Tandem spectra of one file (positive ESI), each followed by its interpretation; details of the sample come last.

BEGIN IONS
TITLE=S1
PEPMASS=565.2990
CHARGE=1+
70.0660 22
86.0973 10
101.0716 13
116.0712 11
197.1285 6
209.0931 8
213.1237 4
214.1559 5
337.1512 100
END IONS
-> Fragments with one fitting formula: 116.0712 C5H10NO2+, 101.0716 C4H9N2O+, 86.0973 C5H12N+, 70.0660 C4H8N+. Possible markers: 70.0660 (proline immonium). No formula scored well. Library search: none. RT 8.2 min.

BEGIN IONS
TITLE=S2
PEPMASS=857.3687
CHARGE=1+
70.0660 61 C4H8N+
101.0717 9 C4H9N2O+
102.0555 10 C4H8NO2+
226.1196 13 C10H16N3O3+
227.1039 20 C10H15N2O4+
240.0986 13 C10H14N3O4+
241.0824 18
258.1089 18 C10H16N3O5+
263.1397 88 C14H19N2O3+
355.1617 19
356.1452 15
360.1924 100
369.1417 11
370.1250 10
END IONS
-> Tentative composition C42H54N6NaO12+. This ion alone may not settle the call. Confidence 0.70. RT 8.2 min.

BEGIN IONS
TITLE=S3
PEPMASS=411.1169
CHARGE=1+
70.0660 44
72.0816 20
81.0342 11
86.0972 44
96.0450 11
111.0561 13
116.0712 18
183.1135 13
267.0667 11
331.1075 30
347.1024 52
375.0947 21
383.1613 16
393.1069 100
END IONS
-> Neutral losses: CH2O2 + H2O to 347.1024. Fragments with one fitting formula: 116.0712 C5H10NO2+, 111.0561 C5H7N2O+, 96.0450 C5H6NO+, 86.0972 C5H12N+, 81.0342 C5H5O+, 72.0816 C4H10N+, 70.0660 C4H8N+. Possible markers: 86.0972 (leucine or isoleucine immonium), 70.0660 (proline immonium). Tentative formulas, best first: C19H20N2NaO7+ (score 0.25, explains 87%). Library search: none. RT 8.2 min.

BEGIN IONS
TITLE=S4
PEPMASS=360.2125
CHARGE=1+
70.0660 37 C4H8N+
72.0816 15 C4H10N+
86.0972 69 C5H12N+
116.0713 6 C5H10NO2+
120.0813 5 C8H10N+
132.1027 5 C6H14NO2+
144.1024 36 C7H14NO2+
150.0918 5 C9H12NO+
168.0660 100 C8H10NO3+
196.0612 5 C9H10NO4+
201.1239 62 C9H17N2O3+
217.1342 10 C13H17N2O+
263.1397 32 C14H19N2O3+ (C2H11NO3 lost)
315.1351 29
END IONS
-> Likely formula C16H29N3O6 ([M+H]+, ion C16H30N3O6+). Confidence 0.78. RT 8.2 min.
Possible structures for C16H29N3O6 [M+H]+ (probability): Leu-Asp-Leu, CC(C)CC(N)C(=O)NC(CC(=O)O)C(=O)NC(CC(C)C)C(=O)O (19%); Leu-Asp-Ile, CCC(C)C(NC(=O)C(CC(=O)O)NC(=O)C(N)CC(C)C)C(=O)O (13%); Ile-Asp-Ile, CCC(C)C(N)C(=O)NC(CC(=O)O)C(=O)NC(C(=O)O)C(C)CC (9%); Ile-Asp-Leu, CCC(C)C(N)C(=O)NC(CC(=O)O)C(=O)NC(CC(C)C)C(=O)O (5%); none of these (54%)

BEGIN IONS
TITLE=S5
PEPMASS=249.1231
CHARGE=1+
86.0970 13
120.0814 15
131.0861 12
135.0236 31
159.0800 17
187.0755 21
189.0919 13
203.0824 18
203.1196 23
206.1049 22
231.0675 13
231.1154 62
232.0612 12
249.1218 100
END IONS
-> Neutral losses: CH2O2 to 203.1196, C2H6O to 203.0824, C5H7NO3 to 120.0814. Fragments with one fitting formula: 131.0861 C10H11+, 120.0814 C8H10N+, 86.0970 C5H12N+. Possible markers: 120.0814 (phenylalanine immonium), 86.0970 (leucine or isoleucine immonium). No formula scored well. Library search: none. RT 8.2 min.

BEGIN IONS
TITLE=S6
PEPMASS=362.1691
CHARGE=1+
70.0659 4 C4H8N+
72.0816 16 C4H10N+
86.0974 3 C5H12N+
138.0531 31 C5H9NNaO2+
168.0661 18 C8H10NO3+
169.0697 14
219.1112 2 C10H16N2NaO2+
247.1056 4 C11H16N2NaO3+
265.1165 33 C11H18N2NaO4+ (C5H7NO lost)
316.1378 8
362.1701 100 precursor
END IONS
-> Likely formula C16H25N3O5 ([M+Na]+, ion C16H25N3NaO5+). This ion alone may not settle the call. Confidence 0.75. RT 8.2 min.

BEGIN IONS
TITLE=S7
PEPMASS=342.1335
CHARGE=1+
70.0660 57 C4H8N+
72.0816 29 C4H10N+
86.0972 54 C5H12N+
114.0557 9 C5H8NO2+
116.0712 100 C5H10NO2+
117.0748 17
118.0757 13
137.1079 21
165.0552 12 C9H9O3+
177.1028 26
178.0865 77 C10H12NO2+
183.1498 22
245.1132 19
296.1774 30
END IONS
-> Tentative composition C19H20NO5+. Confidence 0.72. RT 8.2 min.

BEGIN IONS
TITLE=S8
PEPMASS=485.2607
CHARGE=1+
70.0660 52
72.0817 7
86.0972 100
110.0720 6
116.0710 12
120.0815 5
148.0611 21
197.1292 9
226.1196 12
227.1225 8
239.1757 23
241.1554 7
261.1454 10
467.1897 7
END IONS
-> Fragments with one fitting formula: 148.0611 C5H10NO4+, 120.0815 C8H10N+, 116.0710 C5H10NO2+, 110.0720 C5H8N3+, 86.0972 C5H12N+, 72.0817 C4H10N+, 70.0660 C4H8N+. Possible markers: 86.0972 (leucine or isoleucine immonium), 70.0660 (proline immonium). Tentative formulas, best first: C22H37N4O8+ (score 0.12, explains 89%). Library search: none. RT 8.2 min.

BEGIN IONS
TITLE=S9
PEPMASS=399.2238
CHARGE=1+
70.0660 22 C4H8N+
72.0816 100 C4H10N+
86.0972 85 C5H12N+
116.0712 11 C5H10NO2+
128.0712 28 C6H10NO2+
132.1024 47 C6H14NO2+
144.1026 8 C7H14NO2+
169.0618 4 C7H9N2O3+
183.1499 11 C10H19N2O+
229.1561 6 C11H21N2O3+
240.1353 18 C11H18N3O3+
241.1554 5 C12H21N2O3+
381.1444 5
END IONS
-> Likely formula C18H30N4O6 ([M+H]+, ion C18H31N4O6+). Confidence 0.84. RT 8.2 min.

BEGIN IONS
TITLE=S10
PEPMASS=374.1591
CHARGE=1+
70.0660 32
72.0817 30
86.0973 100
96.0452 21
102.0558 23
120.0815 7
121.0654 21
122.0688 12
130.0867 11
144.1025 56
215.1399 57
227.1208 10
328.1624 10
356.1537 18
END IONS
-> Fragments with one fitting formula: 144.1025 C7H14NO2+, 130.0867 C6H12NO2+, 121.0654 C8H9O+, 120.0815 C8H10N+, 102.0558 C4H8NO2+, 96.0452 C5H6NO+, 86.0973 C5H12N+, 72.0817 C4H10N+, 70.0660 C4H8N+. Possible markers: 86.0973 (leucine or isoleucine immonium), 70.0660 (proline immonium). No formula scored well. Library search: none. RT 8.2 min.

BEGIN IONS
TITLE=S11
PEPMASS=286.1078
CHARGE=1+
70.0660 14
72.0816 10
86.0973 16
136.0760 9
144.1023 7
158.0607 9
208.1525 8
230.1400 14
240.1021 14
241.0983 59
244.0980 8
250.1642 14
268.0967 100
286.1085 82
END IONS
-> Likely formula C16H15NO4 ([M+H]+, ion C16H16NO4+). RT 8.2 min.

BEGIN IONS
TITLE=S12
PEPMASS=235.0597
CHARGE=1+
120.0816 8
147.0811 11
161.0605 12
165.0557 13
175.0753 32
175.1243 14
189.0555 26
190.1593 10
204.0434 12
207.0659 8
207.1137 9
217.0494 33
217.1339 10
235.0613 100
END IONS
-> Neutral losses: H2O to 217.0494, CO to 207.0659, CH2O2 to 189.0555, C2H2O3 to 161.0605. No formula scored well. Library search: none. RT 8.7 min.

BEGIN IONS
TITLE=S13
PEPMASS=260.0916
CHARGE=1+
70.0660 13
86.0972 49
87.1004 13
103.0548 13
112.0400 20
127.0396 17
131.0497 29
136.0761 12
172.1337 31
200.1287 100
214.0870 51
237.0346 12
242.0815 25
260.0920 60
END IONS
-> Likely formula C14H13NO4 ([M+H]+, ion C14H14NO4+). RT 8.7 min.

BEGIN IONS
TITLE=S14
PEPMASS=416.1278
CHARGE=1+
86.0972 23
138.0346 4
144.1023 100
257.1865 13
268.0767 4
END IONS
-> Fragments with one fitting formula: 144.1023 C7H14NO2+, 86.0972 C5H12N+. Possible markers: 86.0972 (leucine or isoleucine immonium). Tentative formulas, best first: C28H18NO3+ (score 0.71, explains 80%). Top candidate: [M+H]+ of C28H17NO3. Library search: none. RT 8.7 min.

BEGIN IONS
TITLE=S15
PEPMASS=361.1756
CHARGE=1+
70.0660 24 C4H8N+
71.0693 4
86.0971 7 C5H12N+
112.0762 6 C6H10NO+
178.1230 9 C11H16NO+
186.0922 7 C12H12NO+
190.0864 9 C11H12NO2+
216.1037 5 C13H14NO2+
263.1398 6 C14H19N2O3+ (C5H6O2 lost)
264.1432 17
273.0362 5
291.1361 4 C15H19N2O4+ (C4H6O lost)
343.1719 5
361.1769 100 precursor
END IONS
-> Tentative composition C19H25N2O5+. Confidence 0.85. RT 8.7 min.
Possible structures for C19H21NO5 [M+NH4]+ (probability): Osemozotan, c1ccc2c(c1)OCC(CNCCCOc1ccc3c(c1)OCO3)O2 (30%); none of these (70%)

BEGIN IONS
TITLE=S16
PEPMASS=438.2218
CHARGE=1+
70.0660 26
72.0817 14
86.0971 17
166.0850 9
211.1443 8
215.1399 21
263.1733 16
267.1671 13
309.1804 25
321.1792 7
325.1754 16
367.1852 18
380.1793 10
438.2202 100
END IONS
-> Neutral losses: C5H7NO3 to 309.1804. Fragments with one fitting formula: 86.0971 C5H12N+, 72.0817 C4H10N+, 70.0660 C4H8N+. Possible markers: 86.0971 (leucine or isoleucine immonium), 70.0660 (proline immonium). No formula scored well. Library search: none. RT 8.7 min.

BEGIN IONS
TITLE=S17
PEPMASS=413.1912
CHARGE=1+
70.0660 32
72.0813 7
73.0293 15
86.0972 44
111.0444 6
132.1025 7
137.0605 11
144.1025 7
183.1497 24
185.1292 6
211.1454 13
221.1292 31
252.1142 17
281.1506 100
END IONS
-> Neutral losses: C5H8O4 to 281.1506. Fragments with one fitting formula: 144.1025 C7H14NO2+, 137.0605 C8H9O2+, 132.1025 C6H14NO2+, 111.0444 C6H7O2+, 86.0972 C5H12N+, 73.0293 C3H5O2+, 72.0813 C4H10N+, 70.0660 C4H8N+. Possible markers: 86.0972 (leucine or isoleucine immonium), 70.0660 (proline immonium). Tentative formulas, best first: C19H29N2O8+ (score 0.45, explains 89%). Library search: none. RT 8.7 min.

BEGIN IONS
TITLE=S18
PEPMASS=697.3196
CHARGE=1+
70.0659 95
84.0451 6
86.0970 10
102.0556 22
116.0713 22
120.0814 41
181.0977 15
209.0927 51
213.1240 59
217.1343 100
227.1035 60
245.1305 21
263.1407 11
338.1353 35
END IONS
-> Fragments with one fitting formula: 120.0814 C8H10N+, 116.0713 C5H10NO2+, 102.0556 C4H8NO2+, 86.0970 C5H12N+, 84.0451 C4H6NO+, 70.0659 C4H8N+. Possible markers: 120.0814 (phenylalanine immonium), 70.0659 (proline immonium). No formula scored well. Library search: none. RT 8.7 min.

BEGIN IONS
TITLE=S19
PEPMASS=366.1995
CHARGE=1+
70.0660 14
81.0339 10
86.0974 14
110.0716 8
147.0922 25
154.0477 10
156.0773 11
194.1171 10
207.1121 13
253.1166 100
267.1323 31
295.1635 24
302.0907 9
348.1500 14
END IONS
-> Fragments with one fitting formula: 156.0773 C6H10N3O2+, 147.0922 C9H11N2+, 110.0716 C5H8N3+, 86.0974 C5H12N+, 81.0339 C5H5O+, 70.0660 C4H8N+. No formula scored well. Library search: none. RT 8.8 min.

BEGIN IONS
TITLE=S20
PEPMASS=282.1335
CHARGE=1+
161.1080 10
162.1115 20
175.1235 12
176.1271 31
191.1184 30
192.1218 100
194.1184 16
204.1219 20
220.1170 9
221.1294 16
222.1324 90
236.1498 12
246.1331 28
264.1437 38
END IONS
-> Tentative composition C14H20NO5+. A better scan would help confirm this. RT 8.8 min.

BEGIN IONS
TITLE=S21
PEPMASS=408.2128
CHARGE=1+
70.0660 22 C4H8N+
72.0816 44 C4H10N+
86.0972 65 C5H12N+
91.0547 12 C7H7+
96.0451 64 C5H6NO+
102.0555 21 C4H8NO2+
154.1231 50 C9H16NO+
168.1385 26 C10H18NO+
178.0870 18 C10H12NO2+
211.1449 34 C11H19N2O2+
215.1399 21 C10H19N2O3+
249.1602 100 C14H21N2O2+
263.1760 40 C15H23N2O2+
295.1663 25 C15H23N2O4+
END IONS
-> Likely formula C20H29N3O6 ([M+H]+, ion C20H30N3O6+). Confidence 0.84. RT 8.8 min.

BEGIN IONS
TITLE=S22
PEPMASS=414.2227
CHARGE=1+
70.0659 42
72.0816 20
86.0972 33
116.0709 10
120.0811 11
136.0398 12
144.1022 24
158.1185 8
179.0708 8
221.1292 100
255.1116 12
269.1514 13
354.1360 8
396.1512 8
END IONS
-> Fragments with one fitting formula: 158.1185 C8H16NO2+, 144.1022 C7H14NO2+, 120.0811 C8H10N+, 116.0709 C5H10NO2+, 86.0972 C5H12N+, 72.0816 C4H10N+, 70.0659 C4H8N+. Possible markers: 86.0972 (leucine or isoleucine immonium), 70.0659 (proline immonium). Tentative formulas, best first: C19H32N3O7+ (score 0.44, explains 86%). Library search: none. RT 8.8 min.

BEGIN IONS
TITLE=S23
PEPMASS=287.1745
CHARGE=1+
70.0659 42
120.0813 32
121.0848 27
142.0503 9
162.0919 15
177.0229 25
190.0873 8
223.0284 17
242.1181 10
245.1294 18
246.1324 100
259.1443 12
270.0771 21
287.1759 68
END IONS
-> Neutral losses: C2H4 to 259.1443, C3H6 to 245.1294. Fragments with one fitting formula: 120.0813 C8H10N+, 70.0659 C4H8N+. Possible markers: 120.0813 (phenylalanine immonium), 70.0659 (proline immonium). No formula scored well. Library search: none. RT 8.8 min.

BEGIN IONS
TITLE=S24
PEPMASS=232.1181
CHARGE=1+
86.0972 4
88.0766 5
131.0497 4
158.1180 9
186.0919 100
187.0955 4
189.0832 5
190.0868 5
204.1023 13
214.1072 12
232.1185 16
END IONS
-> Tentative composition C10H18NO5+. The call may need more than this one scan. Some main peaks are unassigned, so the spectrum may be mixed. RT 8.9 min.

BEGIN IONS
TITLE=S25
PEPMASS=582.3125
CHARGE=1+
70.0659 50 C4H8N+
86.0972 100 C5H12N+
116.0712 19 C5H10NO2+
120.0817 5 C8H10N+
183.1502 13 C10H19N2O+
211.1444 6 C11H19N2O2+
213.1241 5 C10H17N2O3+
227.1031 6 C10H15N2O4+
229.1556 7 C11H21N2O3+
245.1132 7
292.1667 16 C15H22N3O3+
310.1189 5 C17H16N3O3+
320.1631 5
326.1715 9 C15H24N3O5+
END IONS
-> Likely formula C27H43N5O9 ([M+H]+, ion C27H44N5O9+). Confidence 0.89. RT 8.9 min.

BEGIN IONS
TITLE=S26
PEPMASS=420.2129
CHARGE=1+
70.0660 100 C4H8N+
72.0814 15 C4H10N+
81.0340 15 C5H5O+
86.0973 33 C5H12N+
96.0450 13 C5H6NO+
116.0708 15 C5H10NO2+
120.0812 18 C8H10N+
154.0499 21 C7H8NO3+
166.1232 63 C10H16NO+
194.1175 27 C11H16NO2+
209.1283 16
277.1900 25
279.1333 14
307.1667 18 C16H23N2O4+
END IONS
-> Tentative composition C21H30N3O6+. Confidence 0.53. RT 8.9 min.

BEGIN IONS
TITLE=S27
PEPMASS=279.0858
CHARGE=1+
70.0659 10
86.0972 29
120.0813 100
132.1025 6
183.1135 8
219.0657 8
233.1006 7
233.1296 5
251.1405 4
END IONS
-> Fragments with one fitting formula: 132.1025 C6H14NO2+, 120.0813 C8H10N+, 86.0972 C5H12N+, 70.0659 C4H8N+. Possible markers: 120.0813 (phenylalanine immonium), 86.0972 (leucine or isoleucine immonium). No formula scored well. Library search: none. RT 8.9 min.

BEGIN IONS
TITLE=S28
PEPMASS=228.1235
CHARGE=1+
70.0660 58 C4H8N+
86.0971 30 C5H12N+
150.0916 22 C9H12NO+ (C2H6O3 lost)
151.0869 46
163.9411 14
168.1024 41 C9H14NO2+ (C2H4O2 lost)
169.0500 44 C8H9O4+ (C3H9N lost)
182.0982 13
182.1182 57 C10H16NO2+ (CH2O2 lost)
193.0980 33
200.1264 19
210.1126 45 C11H16NO3+ (H2O lost)
211.1094 18
228.1240 100 precursor
END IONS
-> Tentative composition C11H18NO4+. Confidence 0.88. RT 8.9 min.

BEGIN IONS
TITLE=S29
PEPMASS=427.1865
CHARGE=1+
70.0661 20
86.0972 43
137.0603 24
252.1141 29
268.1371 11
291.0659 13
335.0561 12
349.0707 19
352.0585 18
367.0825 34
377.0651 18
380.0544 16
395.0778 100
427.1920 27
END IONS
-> Fragments with one fitting formula: 86.0972 C5H12N+. Possible markers: 86.0972 (leucine or isoleucine immonium). No formula scored well. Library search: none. RT 8.9 min.

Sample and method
Source given for the study: cereal vinegar sediment (food)
Mass spectrometer: Q Exactive HF-X
Study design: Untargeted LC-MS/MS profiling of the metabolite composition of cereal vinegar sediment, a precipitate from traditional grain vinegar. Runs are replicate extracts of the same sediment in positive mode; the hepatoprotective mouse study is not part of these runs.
Material: cereal vinegar sediment
Method: positive mode, HSS T3, Q Exactive HF-X
Extract: 80% methanol
Project: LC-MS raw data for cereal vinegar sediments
Tags: cereal vinegar sediment, LC-MS
